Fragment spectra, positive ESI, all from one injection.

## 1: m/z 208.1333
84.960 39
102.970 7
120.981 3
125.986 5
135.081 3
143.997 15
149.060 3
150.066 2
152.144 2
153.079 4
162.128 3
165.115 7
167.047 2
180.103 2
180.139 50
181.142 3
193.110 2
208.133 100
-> Ion formula C12H18NO2+; adduct and structure open. Another ion of the same compound would help confirm this. Elutes at 2.3 min.

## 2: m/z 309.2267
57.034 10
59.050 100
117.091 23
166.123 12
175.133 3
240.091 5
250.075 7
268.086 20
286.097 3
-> Likely formula C15H32O6 ([M+H]+, ion C15H33O6+). Likely class: Organooxygen compounds. This scan alone may not settle the call. Confidence 0.85. Elutes at 2.5 min.
Annotated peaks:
- m/z 117.091 C6H13O2+
- m/z 59.050 C3H7O+
- m/z 57.034 C3H5O+
Candidates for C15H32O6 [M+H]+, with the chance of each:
- PPG (5), CC(O)COC(C)COC(C)COC(C)COC(C)CO (27%)
- CC(O)COCC(C)OC(C)COCC(C)OC(C)CO (4%)
- CC(O)COC(C)COCC(C)OCC(C)OCC(C)O (3%)
- none of these (66%)

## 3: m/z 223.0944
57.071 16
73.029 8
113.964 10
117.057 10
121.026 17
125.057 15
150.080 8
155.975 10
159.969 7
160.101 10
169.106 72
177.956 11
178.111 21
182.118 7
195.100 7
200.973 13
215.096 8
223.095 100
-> Tentative composition C10H16NaO4+. This scan alone may not settle the call. Elutes at 2.4 min.

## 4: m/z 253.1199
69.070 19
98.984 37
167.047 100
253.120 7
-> Tentative composition C10H22O5P+. Likely class: Organic phosphoric acids and derivatives. Confidence 0.71. Elutes at 2.4 min.
Annotated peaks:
- m/z 253.120 C10H22O5P+ precursor
- m/z 167.047 C5H12O4P+
- m/z 98.984 H4O4P+
- m/z 69.070 C5H9+
Candidates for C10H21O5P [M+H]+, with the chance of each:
- CC(C)(CO)COP1(=O)OCC(C)(C)CO1 (in silico) (14%)
- CCC(OP1(=O)OCC(C)(C)CO1)C(C)O (7%)
- none of these (79%)

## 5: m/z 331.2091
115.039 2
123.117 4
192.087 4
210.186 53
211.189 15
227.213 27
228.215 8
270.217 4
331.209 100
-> Ion formula C15H32NaO6+; adduct and structure open. Another ion of the same compound would help confirm this. Elutes at 2.5 min.

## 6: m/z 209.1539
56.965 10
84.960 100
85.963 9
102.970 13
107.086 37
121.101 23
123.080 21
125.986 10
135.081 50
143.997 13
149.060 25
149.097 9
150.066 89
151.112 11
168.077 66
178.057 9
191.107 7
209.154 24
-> Tentative composition C13H21O2+. Elutes at 2.2 min.

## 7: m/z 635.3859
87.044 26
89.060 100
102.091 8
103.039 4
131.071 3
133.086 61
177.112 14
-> [M+H]+ of C28H58O15, probably HO-PEG14-OH, OCCOCCOCCOCCOCCOCCOCCOCCOCCOCCOCCOCCOCCOCCO. Likely class: Organooxygen compounds. Confidence 0.82. Elutes at 2.2 min.
Annotated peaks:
- m/z 177.112 C8H17O4+
- m/z 133.086 C6H13O3+
- m/z 103.039 C4H7O3+
- m/z 89.060 C4H9O2+
- m/z 87.044 C4H7O2+
Candidates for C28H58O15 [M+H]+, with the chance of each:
- HO-PEG14-OH, OCCOCCOCCOCCOCCOCCOCCOCCOCCOCCOCCOCCOCCOCCO (82%)
- none of these (18%)

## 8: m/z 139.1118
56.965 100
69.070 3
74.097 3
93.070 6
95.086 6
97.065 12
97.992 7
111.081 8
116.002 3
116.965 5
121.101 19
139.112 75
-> Ion formula C9H15O+; adduct and structure open. Elutes at 2.5 min.

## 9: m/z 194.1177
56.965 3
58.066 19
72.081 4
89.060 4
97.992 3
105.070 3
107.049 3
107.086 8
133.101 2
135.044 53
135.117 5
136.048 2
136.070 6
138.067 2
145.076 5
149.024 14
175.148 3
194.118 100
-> Likely formula C11H15NO2 ([M+H]+, ion C11H16NO2+). Confidence 0.86. Elutes at 2.5 min.
Annotated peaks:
- m/z 194.118 C11H16NO2+ precursor
- m/z 135.117 C10H15+
- m/z 135.044 C8H7O2+
- m/z 107.086 C8H11+
- m/z 107.049 C7H7O+
- m/z 105.070 C8H9+
- m/z 72.081 C4H10N+
- m/z 58.066 C3H8N+

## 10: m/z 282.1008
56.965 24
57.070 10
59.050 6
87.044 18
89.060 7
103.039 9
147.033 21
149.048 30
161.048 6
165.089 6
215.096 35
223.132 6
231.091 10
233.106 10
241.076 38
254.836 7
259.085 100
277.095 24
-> Likely calcium adduct ion: CaC12H20NO4+. Confidence 0.58. Elutes at 2.5 min.

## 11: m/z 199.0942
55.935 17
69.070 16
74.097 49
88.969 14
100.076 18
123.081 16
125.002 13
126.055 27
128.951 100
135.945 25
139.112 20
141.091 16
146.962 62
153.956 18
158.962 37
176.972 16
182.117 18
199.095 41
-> Ion formula C8H16NaO4+; adduct and structure open. Another ion of the same compound would help confirm this. Some main peaks are unassigned, so the spectrum may be mixed. Elutes at 2.3 min.

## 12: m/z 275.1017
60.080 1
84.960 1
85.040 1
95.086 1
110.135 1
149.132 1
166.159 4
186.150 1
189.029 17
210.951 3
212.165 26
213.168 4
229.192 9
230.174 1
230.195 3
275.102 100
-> Low-mass fragments fit 85.040 C3H5N2O+. No confident formula. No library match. Elutes at 2.4 min.

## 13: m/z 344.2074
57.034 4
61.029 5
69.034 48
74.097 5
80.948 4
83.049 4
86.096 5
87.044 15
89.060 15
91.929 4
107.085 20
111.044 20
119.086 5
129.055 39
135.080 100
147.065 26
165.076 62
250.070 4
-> Tentative composition C17H30NO6+. Confidence 0.64. Elutes at 2.3 min.
Annotated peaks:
- m/z 165.076 C6H13O5+
- m/z 147.065 C6H11O4+
- m/z 135.080 C9H11O+
- m/z 129.055 C6H9O3+
- m/z 119.086 C9H11+
- m/z 111.044 C6H7O2+
- m/z 107.085 C8H11+
- m/z 89.060 C4H9O2+
- m/z 87.044 C4H7O2+
- m/z 83.049 C5H7O+
- m/z 69.034 C4H5O+
- m/z 61.029 C2H5O2+
- m/z 57.034 C3H5O+

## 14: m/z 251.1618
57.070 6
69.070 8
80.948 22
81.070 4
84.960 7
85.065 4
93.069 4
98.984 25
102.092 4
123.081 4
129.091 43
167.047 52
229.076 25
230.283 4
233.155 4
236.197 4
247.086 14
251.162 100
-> Low-mass fragments fit 102.092 C5H12NO+, 93.069 C7H9+, 85.065 C5H9O+, 81.070 C6H9+, 69.070 C5H9+, 57.070 C4H9+. No confident formula. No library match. Elutes at 2.5 min.

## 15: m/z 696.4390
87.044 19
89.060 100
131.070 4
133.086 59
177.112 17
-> [M+NH4]+ of C30H62O16, probably HO-PEG15-OH, OCCOCCOCCOCCOCCOCCOCCOCCOCCOCCOCCOCCOCCOCCOCCO. Likely class: Organooxygen compounds. Confidence 0.89. Elutes at 2.3 min.
Annotated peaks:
- m/z 177.112 C8H17O4+
- m/z 133.086 C6H13O3+
- m/z 131.070 C6H11O3+
- m/z 89.060 C4H9O2+
- m/z 87.044 C4H7O2+
Candidates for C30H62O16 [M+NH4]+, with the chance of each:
- HO-PEG15-OH, OCCOCCOCCOCCOCCOCCOCCOCCOCCOCCOCCOCCOCCOCCOCCO (89%)
- none of these (11%)

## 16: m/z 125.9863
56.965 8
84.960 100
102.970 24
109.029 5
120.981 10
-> Likely calcium adduct ion: CaC3H4NO2+. Confidence 0.65. Elutes at 2.4 min.

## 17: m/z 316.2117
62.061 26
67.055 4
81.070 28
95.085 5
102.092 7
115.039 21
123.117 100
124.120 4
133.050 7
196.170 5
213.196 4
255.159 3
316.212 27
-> Likely formula C16H29NO5 ([M+H]+, ion C16H30NO5+). Confidence 0.89. Elutes at 2.3 min.
Annotated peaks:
- m/z 316.212 C16H30NO5+ precursor
- m/z 196.170 C12H22NO+
- m/z 133.050 C5H9O4+
- m/z 123.117 C9H15+
- m/z 115.039 C5H7O3+
- m/z 102.092 C5H12NO+
- m/z 95.085 C7H11+
- m/z 81.070 C6H9+
- m/z 67.055 C5H7+
- m/z 62.061 C2H8NO+
Candidates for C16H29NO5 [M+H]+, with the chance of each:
- COC(=O)CCC(=O)OC1CC(C)(C)N(CCO)C(C)(C)C1 (in silico) (16%)
- COC(=O)CCC(=O)OCCN1C(C)(C)CC(O)CC1(C)C (6%)
- none of these (78%)

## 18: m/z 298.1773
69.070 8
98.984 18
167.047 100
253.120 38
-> Tentative composition C17H25NNaO2+. Another ion of the same compound would help confirm this. Confidence 0.67. Elutes at 2.4 min.
Annotated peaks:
- m/z 253.120 C15H18NaO2+
- m/z 167.047 C10H8NaO+
- m/z 69.070 C5H9+

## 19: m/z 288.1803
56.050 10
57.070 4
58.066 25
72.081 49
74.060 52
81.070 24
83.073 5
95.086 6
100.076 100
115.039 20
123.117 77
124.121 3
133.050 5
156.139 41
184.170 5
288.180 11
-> [M+H]+ of C14H25NO5, probably COC(=O)CCC(=O)OC1CC(C)(C)N(O)C(C)(C)C1. Confidence 0.73. Elutes at 2.4 min.
Annotated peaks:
- m/z 288.180 C14H26NO5+ precursor
- m/z 184.170 C11H22NO+
- m/z 156.139 C9H18NO+
- m/z 133.050 C5H9O4+
- m/z 123.117 C9H15+
- m/z 115.039 C5H7O3+
- m/z 100.076 C5H10NO+
- m/z 95.086 C7H11+
- m/z 81.070 C6H9+
- m/z 74.060 C3H8NO+
- m/z 72.081 C4H10N+
- m/z 58.066 C3H8N+
- m/z 57.070 C4H9+
- m/z 56.050 C3H6N+
Candidates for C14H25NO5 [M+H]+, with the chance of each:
- COC(=O)CCC(=O)OC1CC(C)(C)N(O)C(C)(C)C1 (73%)
- none of these (27%)

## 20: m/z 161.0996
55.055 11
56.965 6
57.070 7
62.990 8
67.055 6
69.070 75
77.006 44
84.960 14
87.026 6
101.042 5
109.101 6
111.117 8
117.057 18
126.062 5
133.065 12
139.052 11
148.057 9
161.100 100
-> Likely formula C8H16OS ([M+H]+, ion C8H17OS+). Confidence 0.81. Elutes at 2.4 min.
Annotated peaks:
- m/z 161.100 C8H17OS+ precursor
- m/z 111.117 C8H15+
- m/z 109.101 C8H13+
- m/z 101.042 C5H9S+
- m/z 87.026 C4H7S+
- m/z 77.006 C2H5OS+
- m/z 69.070 C5H9+
- m/z 67.055 C5H7+
- m/z 62.990 CH3OS+
- m/z 57.070 C4H9+
- m/z 55.055 C4H7+
Candidates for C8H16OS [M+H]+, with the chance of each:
- 1-sulfinyloctane, CCCCCCCC=S=O (22%)
- 3-butyl-1-oxido-2,3,4,5-tetrahydrothiophen-1-ium, CCCCC1CC[S+]([O-])C1 (4%)
- 2,4,6-trimethylthiane 1-oxide, CC1CC(C)S(=O)C(C)C1 (4%)
- none of these (70%)

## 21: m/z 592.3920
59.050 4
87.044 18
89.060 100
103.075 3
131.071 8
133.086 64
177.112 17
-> Likely formula C26H54O13 ([M+NH4]+, ion C26H58NO13+). Likely class: Organooxygen compounds. Confidence 0.75. Elutes at 2.4 min.
Annotated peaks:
- m/z 177.112 C8H17O4+
- m/z 133.086 C6H13O3+
- m/z 131.071 C6H11O3+
- m/z 89.060 C4H9O2+
- m/z 87.044 C4H7O2+
Candidates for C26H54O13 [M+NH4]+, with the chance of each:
- CCOCCOCCOCCOCCOCCOCCOCCOCCOCCOCCOCCOCCO (43%)
- OCCOCCOCCOCCOCCOCCCCOCCOCCOCCOCCOCCOCCO (5%)
- none of these (52%)

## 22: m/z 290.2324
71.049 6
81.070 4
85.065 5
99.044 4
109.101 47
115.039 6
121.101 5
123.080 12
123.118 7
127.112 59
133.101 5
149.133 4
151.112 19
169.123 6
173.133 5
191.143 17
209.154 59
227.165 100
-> Tentative composition C15H32NO4+. Confidence 0.85. Elutes at 2.2 min.
Annotated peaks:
- m/z 227.165 C13H23O3+
- m/z 209.154 C13H21O2+
- m/z 191.143 C13H19O+
- m/z 173.133 C13H17+
- m/z 151.112 C10H15O+
- m/z 149.133 C11H17+
- m/z 133.101 C10H13+
- m/z 127.112 C8H15O+
- m/z 123.118 C9H15+
- m/z 123.080 C8H11O+
- m/z 121.101 C9H13+
- m/z 115.039 C5H7O3+
- m/z 109.101 C8H13+
- m/z 99.044 C5H7O2+
- m/z 85.065 C5H9O+
- m/z 81.070 C6H9+
- m/z 71.049 C4H7O+

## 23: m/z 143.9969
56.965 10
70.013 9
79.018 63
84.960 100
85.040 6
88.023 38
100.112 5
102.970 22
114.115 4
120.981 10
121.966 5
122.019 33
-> Low-mass fragments fit 79.018 C5H3O+. No confident formula. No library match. Elutes at 2.2 min.

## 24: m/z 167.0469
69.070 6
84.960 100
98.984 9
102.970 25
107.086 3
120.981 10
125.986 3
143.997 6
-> Tentative composition C10H8NaO+. Another ion of the same compound would help confirm this. Some main peaks are unassigned, so the spectrum may be mixed. Elutes at 2.4 min.

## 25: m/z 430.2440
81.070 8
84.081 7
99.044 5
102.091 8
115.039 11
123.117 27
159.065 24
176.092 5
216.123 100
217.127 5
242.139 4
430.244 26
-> [M+H]+ of C21H35NO8, probably COC(=O)CCC(=O)OCCN1C(C)(C)CC(OC(=O)CCC(=O)OC)CC1(C)C. Likely class: Carboxylic acids and derivatives. Confidence 0.78. Elutes at 2.2 min.
Annotated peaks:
- m/z 430.244 C21H36NO8+ precursor
- m/z 216.123 C10H18NO4+
- m/z 176.092 C7H14NO4+
- m/z 159.065 C7H11O4+
- m/z 123.117 C9H15+
- m/z 115.039 C5H7O3+
- m/z 102.091 C5H12NO+
- m/z 99.044 C5H7O2+
- m/z 84.081 C5H10N+ tetrahydropyridinium (piperidine type)
- m/z 81.070 C6H9+
Candidates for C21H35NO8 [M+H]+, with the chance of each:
- COC(=O)CCC(=O)OCCN1C(C)(C)CC(OC(=O)CCC(=O)OC)CC1(C)C (78%)
- none of these (22%)

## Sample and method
Source given for the study: environmental samples
MS platform: Q Exactive
Study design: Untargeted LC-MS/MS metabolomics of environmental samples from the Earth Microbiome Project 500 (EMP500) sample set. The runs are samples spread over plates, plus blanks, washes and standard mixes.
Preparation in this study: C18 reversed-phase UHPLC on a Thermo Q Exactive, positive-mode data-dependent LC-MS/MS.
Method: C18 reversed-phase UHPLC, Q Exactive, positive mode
Dataset: EMP 500 Metabolomics
Tags: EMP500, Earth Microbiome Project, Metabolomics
